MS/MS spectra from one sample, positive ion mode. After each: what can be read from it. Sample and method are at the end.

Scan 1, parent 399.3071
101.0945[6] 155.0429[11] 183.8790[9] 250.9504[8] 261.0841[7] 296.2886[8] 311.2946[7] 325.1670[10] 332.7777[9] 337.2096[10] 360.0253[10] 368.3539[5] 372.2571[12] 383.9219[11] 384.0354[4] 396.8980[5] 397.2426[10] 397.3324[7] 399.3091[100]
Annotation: Ion formula probably C21H44NaO5+. This ion alone may not settle the call. Observed at 5.8 min.

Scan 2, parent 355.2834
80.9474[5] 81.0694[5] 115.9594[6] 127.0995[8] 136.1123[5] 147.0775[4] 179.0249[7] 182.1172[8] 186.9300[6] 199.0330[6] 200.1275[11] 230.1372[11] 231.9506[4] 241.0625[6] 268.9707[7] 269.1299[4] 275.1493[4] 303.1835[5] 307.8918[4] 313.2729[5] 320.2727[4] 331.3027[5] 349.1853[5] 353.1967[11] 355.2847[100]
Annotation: Ion formula C21H39O4+; adduct and structure open. This scan alone may not settle the call. Observed at 5.8 min.

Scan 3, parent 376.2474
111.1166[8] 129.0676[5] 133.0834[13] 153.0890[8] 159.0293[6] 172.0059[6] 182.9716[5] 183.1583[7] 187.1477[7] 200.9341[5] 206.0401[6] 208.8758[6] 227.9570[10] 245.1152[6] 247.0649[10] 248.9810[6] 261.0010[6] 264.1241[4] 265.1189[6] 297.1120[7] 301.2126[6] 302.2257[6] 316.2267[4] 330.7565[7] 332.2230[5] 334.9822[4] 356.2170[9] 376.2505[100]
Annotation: Precursor loses C2H4O2 to 316.2267. By mass alone: 111.1166 C8H15+. Observed at 5.8 min.

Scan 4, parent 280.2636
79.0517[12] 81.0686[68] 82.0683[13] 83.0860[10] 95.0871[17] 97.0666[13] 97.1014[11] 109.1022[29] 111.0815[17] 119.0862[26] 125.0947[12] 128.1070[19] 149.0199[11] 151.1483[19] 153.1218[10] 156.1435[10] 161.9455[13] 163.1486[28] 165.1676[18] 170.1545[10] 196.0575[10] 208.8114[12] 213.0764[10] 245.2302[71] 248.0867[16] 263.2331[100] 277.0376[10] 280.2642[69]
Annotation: Ion formula C18H34NO+; adduct and structure open. This scan alone may not settle the call. Observed at 5.9 min.

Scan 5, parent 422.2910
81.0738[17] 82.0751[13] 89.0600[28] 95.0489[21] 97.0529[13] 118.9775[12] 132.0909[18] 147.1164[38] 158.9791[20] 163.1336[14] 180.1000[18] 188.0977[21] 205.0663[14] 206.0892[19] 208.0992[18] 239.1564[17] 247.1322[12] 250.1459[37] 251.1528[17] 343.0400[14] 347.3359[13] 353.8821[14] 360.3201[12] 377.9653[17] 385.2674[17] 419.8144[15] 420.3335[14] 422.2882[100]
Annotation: By mass alone: 163.1336 C8H19O3+, 147.1164 C11H15+, 89.0600 C4H9O2+. Possible markers: 89.0600 (polyethylene glycol unit). Observed at 5.9 min.

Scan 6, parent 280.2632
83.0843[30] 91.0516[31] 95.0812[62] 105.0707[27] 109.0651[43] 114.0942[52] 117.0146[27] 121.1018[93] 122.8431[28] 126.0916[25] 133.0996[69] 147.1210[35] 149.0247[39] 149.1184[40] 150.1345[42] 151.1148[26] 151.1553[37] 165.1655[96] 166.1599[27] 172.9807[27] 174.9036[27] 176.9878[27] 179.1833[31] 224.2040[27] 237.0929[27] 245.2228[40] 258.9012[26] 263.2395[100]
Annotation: By mass alone: 166.1599 C11H20N+, 126.0916 C7H12NO+, 121.1018 C9H13+, 109.0651 C7H9O+. Observed at 5.9 min.

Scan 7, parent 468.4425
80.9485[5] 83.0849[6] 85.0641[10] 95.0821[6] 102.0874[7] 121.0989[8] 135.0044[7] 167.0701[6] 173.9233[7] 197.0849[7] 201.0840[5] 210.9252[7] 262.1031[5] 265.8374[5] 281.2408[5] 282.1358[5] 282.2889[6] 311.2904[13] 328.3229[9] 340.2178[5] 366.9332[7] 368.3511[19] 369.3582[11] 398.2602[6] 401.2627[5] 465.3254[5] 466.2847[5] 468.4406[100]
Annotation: Ion formula probably C29H58NO3+. Observed at 5.9 min.

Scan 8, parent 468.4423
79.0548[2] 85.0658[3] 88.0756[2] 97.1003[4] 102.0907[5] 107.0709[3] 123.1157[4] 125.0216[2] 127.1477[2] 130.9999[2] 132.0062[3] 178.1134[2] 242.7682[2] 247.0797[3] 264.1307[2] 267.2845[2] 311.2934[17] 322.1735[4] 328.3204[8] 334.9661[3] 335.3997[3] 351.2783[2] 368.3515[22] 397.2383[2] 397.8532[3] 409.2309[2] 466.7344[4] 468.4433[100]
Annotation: Ion formula probably C29H58NO3+. (p = 0.81). Observed at 6.0 min.
Possible structures for C29H57NO3 [M+H]+ (probability): CCCCCCCCCCCCCCCCCC(=O)OCCN1C(C)(C)CC(O)CC1(C)C: 0.14; something else: 0.86
Peak formulas, by exact mass: 79.0548 = C6H7+; 88.0756 = C4H10NO+; 97.1003 = C7H13+; 102.0907 = C5H12NO+; 107.0709 = C4H11O3+; 123.1157 = C9H15+; 127.1477 = C9H19+; 311.2934 = C20H39O2+; 328.3204 = C20H42NO2+; 368.3515 = C23H46NO2+; 468.4433 = C29H58NO3+ (precursor)

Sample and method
MS platform: maXis
Study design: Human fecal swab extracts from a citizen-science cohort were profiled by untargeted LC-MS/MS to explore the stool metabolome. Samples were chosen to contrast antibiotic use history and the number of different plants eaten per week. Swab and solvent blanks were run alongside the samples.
Sample: run type: blank
Title: AMG 500 09202016
Tags: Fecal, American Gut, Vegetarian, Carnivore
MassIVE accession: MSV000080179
